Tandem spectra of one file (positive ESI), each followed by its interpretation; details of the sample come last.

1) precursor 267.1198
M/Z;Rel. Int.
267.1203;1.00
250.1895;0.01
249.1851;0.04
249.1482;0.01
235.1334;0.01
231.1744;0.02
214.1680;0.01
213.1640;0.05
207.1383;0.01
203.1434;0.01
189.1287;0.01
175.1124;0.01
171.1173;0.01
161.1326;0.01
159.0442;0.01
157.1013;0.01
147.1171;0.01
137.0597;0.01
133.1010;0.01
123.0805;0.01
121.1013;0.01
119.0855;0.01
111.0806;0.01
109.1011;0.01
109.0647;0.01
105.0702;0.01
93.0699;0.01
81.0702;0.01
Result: C12H20NaO5+; most likely C12H20O5 as [M+Na]+. No structure assigned. tR 7.4 min.

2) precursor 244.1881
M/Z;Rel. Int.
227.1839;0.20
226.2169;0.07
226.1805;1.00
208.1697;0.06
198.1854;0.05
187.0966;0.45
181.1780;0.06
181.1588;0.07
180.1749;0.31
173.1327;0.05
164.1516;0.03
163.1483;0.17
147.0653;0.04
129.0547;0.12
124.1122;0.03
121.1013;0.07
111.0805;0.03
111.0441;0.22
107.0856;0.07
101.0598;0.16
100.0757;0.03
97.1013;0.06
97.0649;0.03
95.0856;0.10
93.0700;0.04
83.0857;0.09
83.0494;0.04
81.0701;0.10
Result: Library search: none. No formula scored well. tR 7.4 min.

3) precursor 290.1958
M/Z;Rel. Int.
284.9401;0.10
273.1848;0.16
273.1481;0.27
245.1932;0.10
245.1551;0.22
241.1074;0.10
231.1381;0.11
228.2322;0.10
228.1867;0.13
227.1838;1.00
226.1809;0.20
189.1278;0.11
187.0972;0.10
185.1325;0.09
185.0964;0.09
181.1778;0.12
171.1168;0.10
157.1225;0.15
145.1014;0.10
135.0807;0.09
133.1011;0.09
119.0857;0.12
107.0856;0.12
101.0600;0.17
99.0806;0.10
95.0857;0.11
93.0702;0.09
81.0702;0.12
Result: Tentative composition C14H28NO5+. A better scan would help confirm this. tR 7.4 min.

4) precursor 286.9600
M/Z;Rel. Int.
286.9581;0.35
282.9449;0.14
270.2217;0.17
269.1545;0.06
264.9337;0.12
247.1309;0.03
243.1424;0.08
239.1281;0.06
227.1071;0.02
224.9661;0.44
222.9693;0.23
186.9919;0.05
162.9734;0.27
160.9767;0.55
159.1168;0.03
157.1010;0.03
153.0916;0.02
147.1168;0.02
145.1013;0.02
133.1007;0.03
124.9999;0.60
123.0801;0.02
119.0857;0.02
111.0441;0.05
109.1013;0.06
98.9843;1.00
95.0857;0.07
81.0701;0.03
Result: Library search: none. No formula scored well. tR 7.4 min.

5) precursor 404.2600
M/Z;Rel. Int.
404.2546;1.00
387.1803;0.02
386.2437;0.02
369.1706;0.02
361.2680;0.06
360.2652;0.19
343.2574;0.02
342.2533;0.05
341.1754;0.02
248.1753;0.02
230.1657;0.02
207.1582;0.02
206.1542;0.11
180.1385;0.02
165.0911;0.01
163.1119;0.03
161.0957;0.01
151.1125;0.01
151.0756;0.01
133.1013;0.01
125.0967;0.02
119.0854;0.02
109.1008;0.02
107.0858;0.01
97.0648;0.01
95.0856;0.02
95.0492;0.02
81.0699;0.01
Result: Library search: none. No formula scored well. By mass alone: 151.1125 C10H15O+, 133.1013 C10H13+, 125.0967 C8H13O+, 119.0854 C9H11+, 109.1008 C8H13+, 107.0858 C8H11+, 95.0856 C7H11+, 81.0699 C6H9+. tR 7.4 min.

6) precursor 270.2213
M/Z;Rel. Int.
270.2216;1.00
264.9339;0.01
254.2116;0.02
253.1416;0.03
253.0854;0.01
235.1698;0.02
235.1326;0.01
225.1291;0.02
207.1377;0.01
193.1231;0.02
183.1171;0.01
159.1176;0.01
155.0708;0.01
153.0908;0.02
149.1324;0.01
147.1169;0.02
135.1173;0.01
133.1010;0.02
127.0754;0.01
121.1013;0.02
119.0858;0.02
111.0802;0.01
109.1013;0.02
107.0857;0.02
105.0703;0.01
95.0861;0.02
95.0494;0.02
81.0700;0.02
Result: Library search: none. No formula scored well. By mass alone: 159.1176 C12H15+, 149.1324 C11H17+, 147.1169 C11H15+, 135.1173 C10H15+, 133.1010 C10H13+, 121.1013 C9H13+, 119.0858 C9H11+, 109.1013 C8H13+, 107.0857 C8H11+, 105.0703 C8H9+, 95.0861 C7H11+, 81.0700 C6H9+. tR 7.5 min.

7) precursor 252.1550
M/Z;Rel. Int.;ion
252.1563;1.00;C12H23NNaO3+ precursor
235.1689;0.06;
235.1325;0.14;
217.1592;0.04;
217.1232;0.06;
207.1383;0.10;
199.1478;0.04;
193.1228;0.06;C12H17O2+ (H6NNaO lost)
193.0856;0.04;
189.1274;0.06;
175.1482;0.04;
175.1123;0.05;C12H15O+ (H8NNaO2 lost)
173.1325;0.04;
161.1332;0.05;C12H17+ (H6NNaO3 lost)
161.0963;0.04;C11H13O+ (CH10NNaO2 lost)
159.1167;0.04;C12H15+ (H8NNaO3 lost)
151.0755;0.04;C9H11O2+
149.0961;0.04;C10H13O+
147.1172;0.05;C11H15+
133.1013;0.04;C10H13+
125.1073;0.09;
123.0805;0.05;C8H11O+
121.1016;0.07;C9H13+
119.0856;0.05;C9H11+
109.1013;0.04;C8H13+
107.0855;0.04;C8H11+
104.1070;0.04;C5H14NO+
93.0700;0.04;C7H9+
Result: C12H23NNaO3+; most likely C12H23NO3 as [M+Na]+. No structure assigned. This ion alone may not settle the call. tR 7.5 min.

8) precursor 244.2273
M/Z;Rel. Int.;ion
244.2276;0.31;C14H30NO2+ precursor
227.2201;0.24;
227.1836;0.02;
227.1069;0.04;
226.2168;1.00;C14H28NO+ (H2O lost)
226.1838;0.11;
199.1121;0.03;
187.0967;0.05;
185.0962;0.03;
180.1749;0.03;
171.1172;0.02;
169.1048;0.15;
143.0860;0.02;
137.1324;0.02;
135.1169;0.05;
121.1011;0.03;
113.0421;0.09;
111.0442;0.02;
109.1012;0.04;
107.0855;0.04;C8H11+
100.0757;0.16;C5H10NO+
99.0264;0.04;
97.1012;0.02;
95.0857;0.06;C7H11+
93.0699;0.04;C7H9+
86.0603;0.09;C4H8NO+
83.0856;0.03;
81.0701;0.05;C6H9+
Result: C14H30NO2+; most likely C14H29NO2 as [M+H]+. No structure assigned. tR 7.5 min.

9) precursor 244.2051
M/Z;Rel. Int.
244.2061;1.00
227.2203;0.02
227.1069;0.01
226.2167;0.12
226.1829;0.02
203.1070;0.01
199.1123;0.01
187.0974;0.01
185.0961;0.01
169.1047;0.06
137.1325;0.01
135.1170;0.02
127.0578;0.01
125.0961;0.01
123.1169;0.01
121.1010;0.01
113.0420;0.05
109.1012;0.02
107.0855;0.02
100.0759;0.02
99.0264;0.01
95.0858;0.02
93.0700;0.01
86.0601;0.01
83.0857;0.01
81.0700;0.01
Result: Tentative composition C17H26N+. A better scan would help confirm this. tR 7.5 min.

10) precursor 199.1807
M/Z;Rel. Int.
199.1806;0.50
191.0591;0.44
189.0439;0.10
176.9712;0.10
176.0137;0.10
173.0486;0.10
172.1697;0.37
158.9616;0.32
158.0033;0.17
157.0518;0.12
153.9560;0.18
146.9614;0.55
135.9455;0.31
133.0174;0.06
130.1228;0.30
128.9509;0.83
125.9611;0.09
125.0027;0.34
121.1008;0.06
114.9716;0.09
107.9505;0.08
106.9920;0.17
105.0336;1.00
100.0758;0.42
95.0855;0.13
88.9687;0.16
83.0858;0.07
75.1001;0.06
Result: C11H23N2O+; most likely C11H22N2O as [M+H]+. No structure assigned. Some main peaks are unassigned, so the spectrum may be mixed. tR 7.5 min.

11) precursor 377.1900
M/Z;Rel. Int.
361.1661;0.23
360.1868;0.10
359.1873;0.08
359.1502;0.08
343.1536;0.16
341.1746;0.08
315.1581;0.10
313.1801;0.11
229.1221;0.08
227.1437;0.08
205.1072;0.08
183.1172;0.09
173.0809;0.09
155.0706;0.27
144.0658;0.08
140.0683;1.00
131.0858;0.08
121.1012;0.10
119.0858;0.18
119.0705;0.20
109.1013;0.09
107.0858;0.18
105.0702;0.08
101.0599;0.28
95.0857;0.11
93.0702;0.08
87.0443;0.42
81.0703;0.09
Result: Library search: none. No formula scored well. By mass alone: 144.0658 C6H10NO3+, 131.0858 C10H11+, 121.1012 C9H13+, 119.0858 C9H11+, 119.0705 C5H11O3+, 109.1013 C8H13+, 107.0858 C8H11+, 105.0702 C8H9+, 95.0857 C7H11+, 93.0702 C7H9+, 87.0443 C4H7O2+, 81.0703 C6H9+. tR 7.5 min.

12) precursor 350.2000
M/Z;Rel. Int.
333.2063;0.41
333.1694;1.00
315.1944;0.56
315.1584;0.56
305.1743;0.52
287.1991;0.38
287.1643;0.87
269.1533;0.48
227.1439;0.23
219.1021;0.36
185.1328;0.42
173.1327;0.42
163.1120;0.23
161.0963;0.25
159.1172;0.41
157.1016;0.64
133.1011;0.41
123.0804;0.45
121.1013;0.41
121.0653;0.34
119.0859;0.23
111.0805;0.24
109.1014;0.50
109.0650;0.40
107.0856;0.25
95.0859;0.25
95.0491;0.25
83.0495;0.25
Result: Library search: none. No formula scored well. By mass alone: 173.1327 C13H17+, 159.1172 C12H15+, 157.1016 C12H13+, 133.1011 C10H13+, 121.1013 C9H13+, 121.0653 C8H9O+, 119.0859 C9H11+, 109.1014 C8H13+, 107.0856 C8H11+, 95.0859 C7H11+. tR 7.5 min.

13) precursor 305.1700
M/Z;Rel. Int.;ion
305.1731;1.00;C16H26NaO4+ precursor
288.2323;0.09;
288.1667;0.11;
287.1642;0.25;
269.1531;0.12;
259.1682;0.13;C15H24NaO2+ (CH2O2 lost)
248.2008;0.25;
245.1535;0.11;C16H21O2+ (H5NaO2 lost)
241.1588;0.10;
227.1427;0.12;C16H19O+ (H7NaO3 lost)
203.1063;0.13;C13H15O2+
197.0804;0.06;C10H13O4+
189.1266;0.05;C13H17O+
185.0958;0.06;C13H13O+
159.1172;0.13;C12H15+
157.1013;0.12;C12H13+
151.0756;0.18;C9H11O2+
145.1011;0.06;C11H13+
137.0966;0.12;C9H13O+
133.1012;0.12;C10H13+
119.0856;0.11;C9H11+
109.1018;0.10;C8H13+
109.0649;0.10;C7H9O+
107.0855;0.12;C8H11+
101.0600;0.06;C5H9O2+
95.0856;0.14;C7H11+
93.0701;0.11;C7H9+
81.0701;0.11;C6H9+
Result: Tentative composition C16H26NaO4+. A better scan would help confirm this. tR 7.5 min.

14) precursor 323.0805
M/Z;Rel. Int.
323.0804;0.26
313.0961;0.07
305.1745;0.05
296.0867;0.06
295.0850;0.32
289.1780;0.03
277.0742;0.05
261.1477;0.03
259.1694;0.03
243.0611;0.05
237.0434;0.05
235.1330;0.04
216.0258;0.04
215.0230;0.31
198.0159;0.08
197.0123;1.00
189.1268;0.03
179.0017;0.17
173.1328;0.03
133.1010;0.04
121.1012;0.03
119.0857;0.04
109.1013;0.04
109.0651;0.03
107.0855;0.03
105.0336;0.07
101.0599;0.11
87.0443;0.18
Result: Likely metal adduct ion. tR 7.6 min.

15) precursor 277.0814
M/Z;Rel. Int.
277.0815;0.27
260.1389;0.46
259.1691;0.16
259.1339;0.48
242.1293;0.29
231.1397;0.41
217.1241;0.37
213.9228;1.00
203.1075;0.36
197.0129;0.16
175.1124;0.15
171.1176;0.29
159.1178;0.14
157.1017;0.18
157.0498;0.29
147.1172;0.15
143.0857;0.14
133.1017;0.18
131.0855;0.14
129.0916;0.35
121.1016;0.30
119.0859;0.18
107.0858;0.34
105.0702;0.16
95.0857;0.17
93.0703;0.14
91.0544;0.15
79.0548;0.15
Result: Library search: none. No formula scored well. By mass alone: 129.0916 C7H13O2+, 119.0859 C9H11+, 107.0858 C8H11+, 105.0702 C8H9+, 95.0857 C7H11+, 93.0703 C7H9+, 91.0544 C7H7+, 79.0548 C6H7+. tR 7.6 min.

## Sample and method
Source given for the study: environmental samples
Instrument: Q Exactive
Preparation in this study: Seawater extracted on PPL solid-phase cartridges, eluted with methanol; LC-MS/MS in positive mode on a Q Exactive.
Study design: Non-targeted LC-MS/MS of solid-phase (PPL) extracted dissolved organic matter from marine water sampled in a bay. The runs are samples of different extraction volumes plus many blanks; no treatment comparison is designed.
Material: seawater dissolved organic matter
Method: positive mode
Extract: PPL solid-phase extraction
Title: Marine DOM Hawaii K-Bay Survey
